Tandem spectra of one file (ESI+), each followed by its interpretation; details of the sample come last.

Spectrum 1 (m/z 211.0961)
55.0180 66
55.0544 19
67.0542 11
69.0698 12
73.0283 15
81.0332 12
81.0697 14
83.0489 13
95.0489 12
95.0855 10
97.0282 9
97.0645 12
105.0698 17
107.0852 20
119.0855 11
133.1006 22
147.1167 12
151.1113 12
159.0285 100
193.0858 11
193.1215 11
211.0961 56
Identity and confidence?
Ion C11H15O4+, likely [M+H]+ of C11H14O4; structure open. Elutes at 4.5 min.
Peak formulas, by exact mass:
- 211.0961 = C11H15O4+ precursor
- 193.0858 = C11H13O3+ loss of H2O
- 133.1006 = C10H13+ loss of CH2O4
- 119.0855 = C9H11+ loss of C2H4O4
- 107.0852 = C8H11+
- 105.0698 = C8H9+
- 97.0645 = C6H9O+
- 97.0282 = C5H5O2+
- 95.0855 = C7H11+
- 95.0489 = C6H7O+
- 83.0489 = C5H7O+
- 81.0697 = C6H9+
- 81.0332 = C5H5O+
- 73.0283 = C3H5O2+
- 69.0698 = C5H9+
- 67.0542 = C5H7+
- 55.0544 = C4H7+
- 55.0180 = C3H3O+

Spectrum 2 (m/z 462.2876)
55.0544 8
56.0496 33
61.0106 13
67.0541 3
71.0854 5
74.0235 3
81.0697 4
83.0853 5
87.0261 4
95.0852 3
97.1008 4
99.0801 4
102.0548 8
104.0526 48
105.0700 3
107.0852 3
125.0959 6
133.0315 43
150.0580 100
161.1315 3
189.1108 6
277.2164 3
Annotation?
Ion formula probably C23H44NO6S+. Elutes at 4.6 min.
Peak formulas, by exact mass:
- 189.1108 = C9H17O4+
- 150.0580 = C5H12NO2S+
- 133.0315 = C5H9O2S+
- 125.0959 = C8H13O+
- 104.0526 = C4H10NS+
- 102.0548 = C4H8NO2+
- 87.0261 = C4H7S+
- 83.0853 = C6H11+
- 71.0854 = C5H11+
- 61.0106 = C2H5S+
- 56.0496 = C3H6N+
- 55.0544 = C4H7+

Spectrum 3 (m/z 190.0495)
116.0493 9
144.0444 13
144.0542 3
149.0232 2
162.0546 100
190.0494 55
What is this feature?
Likely Kynurenic acid, O=C(O)c1cc(=O)c2ccccc2[nH]1 (C10H7NO3, [M+H]+). Likely class: Quinolines and derivatives. Elutes at 4.6 min.
Peak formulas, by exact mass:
- 190.0494 = C10H8NO3+ precursor
- 162.0546 = C9H8NO2+ loss of CO
- 144.0444 = C9H6NO+ loss of CH2O2
- 116.0493 = C8H6N+ loss of C2H2O3
Ranked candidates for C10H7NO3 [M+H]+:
- Kynurenic acid, O=C(O)c1cc(=O)c2ccccc2[nH]1: 79%
- 8-hydroxy-2-quinolinecarboxylic acid, O=C(O)c1ccc2cccc(O)c2n1: 5%
- not listed: 16%

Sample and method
Source: Mus musculus
Instrument: Q Exactive
Preparation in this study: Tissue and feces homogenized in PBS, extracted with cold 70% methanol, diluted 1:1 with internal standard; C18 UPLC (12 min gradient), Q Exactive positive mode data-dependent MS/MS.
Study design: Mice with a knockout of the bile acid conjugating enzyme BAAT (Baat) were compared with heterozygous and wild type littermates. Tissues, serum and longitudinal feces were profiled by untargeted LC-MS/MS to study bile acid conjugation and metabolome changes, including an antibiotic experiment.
Extract: 70% methanol
Material: feces
Title: BAAT knockout mouse metabolome
Tags: Mouse, bile acid, BAAT
